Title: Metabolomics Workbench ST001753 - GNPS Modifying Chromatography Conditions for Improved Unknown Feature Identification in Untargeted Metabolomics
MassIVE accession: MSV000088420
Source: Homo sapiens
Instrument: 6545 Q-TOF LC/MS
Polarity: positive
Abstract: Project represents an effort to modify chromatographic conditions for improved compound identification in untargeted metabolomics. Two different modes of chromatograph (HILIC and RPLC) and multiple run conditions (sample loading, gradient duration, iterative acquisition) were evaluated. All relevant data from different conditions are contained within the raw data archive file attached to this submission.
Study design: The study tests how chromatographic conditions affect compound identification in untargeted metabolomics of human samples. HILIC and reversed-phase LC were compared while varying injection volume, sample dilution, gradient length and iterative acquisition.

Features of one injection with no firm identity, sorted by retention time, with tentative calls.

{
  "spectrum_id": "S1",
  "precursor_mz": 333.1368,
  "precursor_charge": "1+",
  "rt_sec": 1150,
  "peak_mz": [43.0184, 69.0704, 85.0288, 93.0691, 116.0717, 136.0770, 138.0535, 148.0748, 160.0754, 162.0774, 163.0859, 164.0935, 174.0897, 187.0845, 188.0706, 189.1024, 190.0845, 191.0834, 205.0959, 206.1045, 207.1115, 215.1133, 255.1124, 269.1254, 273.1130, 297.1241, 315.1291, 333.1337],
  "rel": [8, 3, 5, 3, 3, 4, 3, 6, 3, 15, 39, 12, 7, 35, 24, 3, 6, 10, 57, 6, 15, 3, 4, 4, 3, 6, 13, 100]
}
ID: Fragments with one fitting formula: 93.0691 C7H9+, 85.0288 C4H5O2+, 43.0184 C2H3O+.

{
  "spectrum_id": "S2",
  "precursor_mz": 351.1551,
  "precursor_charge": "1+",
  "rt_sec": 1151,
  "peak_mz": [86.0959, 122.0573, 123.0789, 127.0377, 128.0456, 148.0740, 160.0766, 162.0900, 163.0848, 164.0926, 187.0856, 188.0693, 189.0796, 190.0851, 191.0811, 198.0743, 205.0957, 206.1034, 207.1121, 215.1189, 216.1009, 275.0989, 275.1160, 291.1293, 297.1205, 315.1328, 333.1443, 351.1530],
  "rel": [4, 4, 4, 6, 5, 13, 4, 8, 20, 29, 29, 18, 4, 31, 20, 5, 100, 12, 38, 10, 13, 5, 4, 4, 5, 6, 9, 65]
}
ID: Precursor loses C6H10O4 to 205.0957. Fragments with one fitting formula: 164.0926 C7H10N5+.

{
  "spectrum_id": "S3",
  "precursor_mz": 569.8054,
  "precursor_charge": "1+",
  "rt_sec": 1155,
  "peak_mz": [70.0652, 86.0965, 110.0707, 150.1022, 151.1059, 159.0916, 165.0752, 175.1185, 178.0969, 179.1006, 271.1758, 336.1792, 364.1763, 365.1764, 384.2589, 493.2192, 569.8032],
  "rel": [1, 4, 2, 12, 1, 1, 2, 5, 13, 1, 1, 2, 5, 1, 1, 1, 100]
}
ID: Fragments with one fitting formula: 159.0916 C10H11N2+, 150.1022 C8H12N3+, 110.0707 C5H8N3+, 86.0965 C5H12N+.

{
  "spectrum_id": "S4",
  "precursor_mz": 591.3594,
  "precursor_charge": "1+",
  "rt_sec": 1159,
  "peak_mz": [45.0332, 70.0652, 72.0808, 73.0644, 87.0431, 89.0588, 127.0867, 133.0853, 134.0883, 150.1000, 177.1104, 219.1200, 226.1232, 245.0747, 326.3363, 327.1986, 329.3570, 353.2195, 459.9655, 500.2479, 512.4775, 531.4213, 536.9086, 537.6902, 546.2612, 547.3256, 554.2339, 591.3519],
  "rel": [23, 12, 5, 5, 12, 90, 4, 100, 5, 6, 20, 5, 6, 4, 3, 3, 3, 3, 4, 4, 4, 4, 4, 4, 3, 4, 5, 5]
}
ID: Fragments with one fitting formula: 89.0588 C4H9O2+, 87.0431 C4H7O2+, 72.0808 C4H10N+, 70.0652 C4H8N+, 45.0332 C2H5O+.

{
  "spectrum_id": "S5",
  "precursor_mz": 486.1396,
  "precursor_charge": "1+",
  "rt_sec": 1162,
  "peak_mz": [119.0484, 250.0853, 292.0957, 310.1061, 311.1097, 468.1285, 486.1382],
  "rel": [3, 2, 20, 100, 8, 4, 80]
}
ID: Precursor loses C6H8O6 to 310.1061. Assigned ions: 310.1061 C18H16NO4+, 292.0957 C18H14NO3+. [M+H]+ of C24H23NO10; a weak lead is O=C(CCc1nc(-c2ccc(O)cc2)c(-c2ccccc2)o1)OC1OC(C(=O)O)C(O)C(O)C1O or something close to it. Confidence 0.52.
Possible structures for C24H23NO10 [M+H]+ (probability): O=C(CCc1nc(-c2ccc(O)cc2)c(-c2ccccc2)o1)OC1OC(C(=O)O)C(O)C(O)C1O: 0.36 | O=C(O)CCc1nc(-c2ccc(OC3OC(C(=O)O)C(O)C(O)C3O)cc2)c(-c2ccccc2)o1: 0.14 | something else: 0.50

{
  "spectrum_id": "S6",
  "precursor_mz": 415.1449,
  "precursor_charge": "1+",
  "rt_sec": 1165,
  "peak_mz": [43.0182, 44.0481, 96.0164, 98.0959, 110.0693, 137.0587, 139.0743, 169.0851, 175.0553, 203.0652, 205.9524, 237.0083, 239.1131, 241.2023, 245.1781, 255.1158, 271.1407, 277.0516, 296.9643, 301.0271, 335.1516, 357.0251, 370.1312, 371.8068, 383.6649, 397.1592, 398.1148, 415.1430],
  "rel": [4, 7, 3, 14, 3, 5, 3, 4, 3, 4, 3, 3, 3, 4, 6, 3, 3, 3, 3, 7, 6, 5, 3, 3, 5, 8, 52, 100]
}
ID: Fragments: 203.0652 C13H9F2+, 137.0587 C8H9O2+, 98.0959 C6H12N+, 43.0182 C2H3O+. Ion formula C17H21F6N2O3+; adduct and structure open.

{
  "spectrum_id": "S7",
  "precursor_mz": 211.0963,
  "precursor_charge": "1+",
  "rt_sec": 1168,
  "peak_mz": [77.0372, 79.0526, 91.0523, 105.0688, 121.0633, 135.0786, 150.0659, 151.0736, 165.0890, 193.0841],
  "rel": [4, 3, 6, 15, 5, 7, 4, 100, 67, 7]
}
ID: Ion formula C11H15O4+; adduct and structure open. Another ion of the same compound would help confirm this. Some main peaks are unassigned, so the spectrum may be mixed.

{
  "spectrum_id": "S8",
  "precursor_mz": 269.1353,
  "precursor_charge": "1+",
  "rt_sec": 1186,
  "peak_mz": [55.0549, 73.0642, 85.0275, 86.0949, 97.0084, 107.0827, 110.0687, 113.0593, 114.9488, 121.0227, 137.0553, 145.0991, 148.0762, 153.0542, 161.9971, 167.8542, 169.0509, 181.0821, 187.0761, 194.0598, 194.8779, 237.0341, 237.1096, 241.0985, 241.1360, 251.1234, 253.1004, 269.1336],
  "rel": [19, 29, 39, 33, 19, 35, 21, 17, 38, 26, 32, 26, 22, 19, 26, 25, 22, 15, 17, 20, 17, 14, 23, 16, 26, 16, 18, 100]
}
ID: Precursor loses H2O to 251.1234, CH4O to 237.1096, C6H10O5 to 107.0827. Fragments with one fitting formula: 85.0275 C4H5O2+, 55.0549 C4H7+.

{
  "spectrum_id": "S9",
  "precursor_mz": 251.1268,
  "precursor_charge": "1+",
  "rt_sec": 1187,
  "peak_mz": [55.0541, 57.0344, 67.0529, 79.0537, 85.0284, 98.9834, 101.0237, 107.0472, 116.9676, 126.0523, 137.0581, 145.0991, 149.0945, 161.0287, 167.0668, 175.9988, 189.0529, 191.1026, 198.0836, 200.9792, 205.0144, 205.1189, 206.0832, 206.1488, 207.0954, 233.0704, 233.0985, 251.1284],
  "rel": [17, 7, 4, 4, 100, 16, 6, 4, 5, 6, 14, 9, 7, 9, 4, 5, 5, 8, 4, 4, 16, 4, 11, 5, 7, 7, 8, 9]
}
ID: Ion formula probably C14H19O4+. Confidence 0.66.

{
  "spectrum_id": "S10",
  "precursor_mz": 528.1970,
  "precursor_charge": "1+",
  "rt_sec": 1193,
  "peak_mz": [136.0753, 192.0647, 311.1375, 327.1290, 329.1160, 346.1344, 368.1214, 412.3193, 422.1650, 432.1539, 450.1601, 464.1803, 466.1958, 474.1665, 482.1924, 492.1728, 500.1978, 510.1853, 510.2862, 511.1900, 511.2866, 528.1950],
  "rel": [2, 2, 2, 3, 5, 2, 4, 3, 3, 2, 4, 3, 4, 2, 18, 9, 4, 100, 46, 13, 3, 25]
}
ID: Precursor loses H2O to 510.1853. Fragments: 510.1853 C26H28N3O8+, 482.1924 C25H28N3O7+, 329.1160 C22H17O3+. Ion formula probably C26H30N3O9+. Confidence 0.55.

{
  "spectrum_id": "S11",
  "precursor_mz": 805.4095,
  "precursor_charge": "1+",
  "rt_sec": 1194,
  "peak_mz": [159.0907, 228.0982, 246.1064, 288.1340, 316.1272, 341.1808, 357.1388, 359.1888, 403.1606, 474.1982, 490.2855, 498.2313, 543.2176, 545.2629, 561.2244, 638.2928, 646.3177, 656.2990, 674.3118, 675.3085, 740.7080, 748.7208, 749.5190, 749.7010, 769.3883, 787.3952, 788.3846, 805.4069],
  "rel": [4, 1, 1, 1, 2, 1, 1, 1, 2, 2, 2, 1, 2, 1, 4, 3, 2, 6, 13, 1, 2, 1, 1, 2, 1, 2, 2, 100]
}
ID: Precursor loses H2O to 787.3952. [M+H]+ of C37H56N8O12; a weak lead is CC(C)CC(NC(=O)C(C)NC(=O)C(CO)NC(=O)C(CC(C)C)NC(=O)C(Cc1c[nH]c2ccccc12)NC(=O)C(CCC(=O)O)NC(=O)C(N)CO)C(=O)O or something close to it. Confidence 0.51.

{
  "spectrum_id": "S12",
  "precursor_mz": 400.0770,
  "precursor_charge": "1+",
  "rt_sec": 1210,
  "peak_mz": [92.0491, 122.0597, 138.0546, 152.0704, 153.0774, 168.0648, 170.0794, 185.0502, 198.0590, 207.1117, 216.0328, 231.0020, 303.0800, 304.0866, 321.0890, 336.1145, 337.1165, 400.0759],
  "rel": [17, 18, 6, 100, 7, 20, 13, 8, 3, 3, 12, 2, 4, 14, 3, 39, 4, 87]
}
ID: Peaks explained: 336.1145 C16H16F2N3O3+, 185.0502 C11H6FN2+, 122.0597 C7H8NO+, 92.0491 C6H6N+. [M+H]+ of C16H15F2N3O5S, probably COc1ccnc(CS(=O)(=O)c2nc3ccc(OC(F)F)cc3[nH]2)c1OC. Likely class: Benzimidazoles. Confidence 0.80.
Possible structures for C16H15F2N3O5S [M+H]+ (probability): COc1ccnc(CS(=O)(=O)c2nc3ccc(OC(F)F)cc3[nH]2)c1OC: 0.80 | something else: 0.20

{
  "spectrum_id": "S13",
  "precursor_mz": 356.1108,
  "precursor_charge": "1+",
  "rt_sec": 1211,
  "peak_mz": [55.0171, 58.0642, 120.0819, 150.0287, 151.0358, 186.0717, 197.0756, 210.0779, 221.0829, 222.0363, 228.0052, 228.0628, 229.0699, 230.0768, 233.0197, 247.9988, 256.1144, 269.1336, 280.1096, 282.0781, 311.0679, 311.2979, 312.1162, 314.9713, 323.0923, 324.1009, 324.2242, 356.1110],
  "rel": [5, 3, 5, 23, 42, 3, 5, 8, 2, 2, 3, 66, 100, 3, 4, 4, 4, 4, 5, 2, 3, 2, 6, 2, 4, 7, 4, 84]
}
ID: Fragments with one fitting formula: 150.0287 C6H4N3O2+, 55.0171 C3H3O+.

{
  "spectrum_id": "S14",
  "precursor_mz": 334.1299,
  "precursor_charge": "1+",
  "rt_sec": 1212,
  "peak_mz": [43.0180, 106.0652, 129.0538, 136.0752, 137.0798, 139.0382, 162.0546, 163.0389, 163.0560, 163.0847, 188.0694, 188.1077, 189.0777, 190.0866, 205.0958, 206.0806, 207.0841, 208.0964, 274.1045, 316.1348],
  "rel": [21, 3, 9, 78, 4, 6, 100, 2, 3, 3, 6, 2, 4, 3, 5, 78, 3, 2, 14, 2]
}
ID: Fragments with one fitting formula: 43.0180 C2H3O+. Tentative formulas, best first: C17H20NO6+ (78% of fragment height).

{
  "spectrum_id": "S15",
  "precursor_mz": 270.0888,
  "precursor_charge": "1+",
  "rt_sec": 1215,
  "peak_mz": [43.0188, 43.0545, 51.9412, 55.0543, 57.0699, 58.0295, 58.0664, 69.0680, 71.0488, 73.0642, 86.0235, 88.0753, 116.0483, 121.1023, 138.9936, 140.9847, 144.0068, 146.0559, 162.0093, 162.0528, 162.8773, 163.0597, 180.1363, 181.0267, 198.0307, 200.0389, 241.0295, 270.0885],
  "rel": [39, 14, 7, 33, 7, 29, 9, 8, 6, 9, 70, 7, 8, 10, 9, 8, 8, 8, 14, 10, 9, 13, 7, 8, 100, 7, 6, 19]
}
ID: Fragments with one fitting formula: 88.0753 C4H10NO+, 86.0235 C3H4NO2+, 57.0699 C4H9+, 55.0543 C4H7+, 43.0545 C3H7+.

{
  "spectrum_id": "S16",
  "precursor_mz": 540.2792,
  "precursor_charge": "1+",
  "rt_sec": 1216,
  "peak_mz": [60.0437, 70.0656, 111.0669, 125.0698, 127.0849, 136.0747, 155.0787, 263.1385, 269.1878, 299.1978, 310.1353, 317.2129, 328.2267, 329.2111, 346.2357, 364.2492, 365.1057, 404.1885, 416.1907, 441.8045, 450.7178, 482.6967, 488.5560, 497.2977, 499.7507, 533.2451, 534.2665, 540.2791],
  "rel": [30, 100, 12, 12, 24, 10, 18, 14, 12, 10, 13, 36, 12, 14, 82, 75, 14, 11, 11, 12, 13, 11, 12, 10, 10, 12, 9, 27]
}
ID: Fragments with one fitting formula: 70.0656 C4H8N+, 60.0437 C2H6NO+.

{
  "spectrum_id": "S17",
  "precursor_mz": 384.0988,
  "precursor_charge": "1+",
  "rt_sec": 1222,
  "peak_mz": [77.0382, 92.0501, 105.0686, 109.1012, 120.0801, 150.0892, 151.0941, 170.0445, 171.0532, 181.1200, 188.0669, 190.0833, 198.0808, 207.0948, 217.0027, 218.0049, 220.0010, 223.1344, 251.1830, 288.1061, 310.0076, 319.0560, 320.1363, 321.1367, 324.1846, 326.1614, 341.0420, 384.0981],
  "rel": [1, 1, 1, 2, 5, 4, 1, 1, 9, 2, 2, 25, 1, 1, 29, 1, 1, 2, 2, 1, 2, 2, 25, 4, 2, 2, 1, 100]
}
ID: [M+Na]+ of C17H19N3O4S, probably Omeprazole sulfone, COc1ccc2nc(S(=O)(=O)Cc3ncc(C)c(OC)c3C)[nH]c2c1. Likely class: Benzimidazoles. Confidence 0.84.
Possible structures for C17H19N3O4S [M+Na]+ (probability): Omeprazole sulfone, COc1ccc2nc(S(=O)(=O)Cc3ncc(C)c(OC)c3C)[nH]c2c1: 0.84 | 5-hydroxyomeprazole, COc1ccc2nc([S+]([O-])Cc3ncc(CO)c(OC)c3C)[nH]c2c1: 0.05 | something else: 0.11

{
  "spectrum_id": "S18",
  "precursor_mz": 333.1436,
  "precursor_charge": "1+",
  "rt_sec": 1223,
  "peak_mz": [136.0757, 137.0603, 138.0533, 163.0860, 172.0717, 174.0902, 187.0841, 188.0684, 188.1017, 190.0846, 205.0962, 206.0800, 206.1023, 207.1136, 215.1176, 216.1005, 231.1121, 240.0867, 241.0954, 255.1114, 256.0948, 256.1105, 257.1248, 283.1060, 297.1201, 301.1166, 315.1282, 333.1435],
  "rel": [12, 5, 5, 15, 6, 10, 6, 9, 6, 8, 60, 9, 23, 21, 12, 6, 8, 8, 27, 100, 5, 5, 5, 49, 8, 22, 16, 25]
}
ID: Precursor loses CH4O to 301.1166. Peaks explained: 255.1114 C15H15N2O2+, 205.0962 C11H13N2O2+. Ion formula probably C17H21N2O5+. Confidence 0.69.

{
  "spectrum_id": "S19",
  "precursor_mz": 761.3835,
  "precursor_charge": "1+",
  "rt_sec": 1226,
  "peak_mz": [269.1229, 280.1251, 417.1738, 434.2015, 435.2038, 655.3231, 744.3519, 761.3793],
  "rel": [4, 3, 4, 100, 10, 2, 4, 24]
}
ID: Ion formula probably C35H53N8O11+. Confidence 0.77.
Possible structures for C35H52N8O11 [M+H]+ (probability): CCC(C)C(NC(=O)C(N)CC(=O)O)C(=O)NC(C(=O)N1CCCC1C(=O)NCC(=O)NC(CC(N)=O)C(=O)NC(Cc1ccccc1)C(=O)O)C(C)C (in silico): 0.10 | something else: 0.90
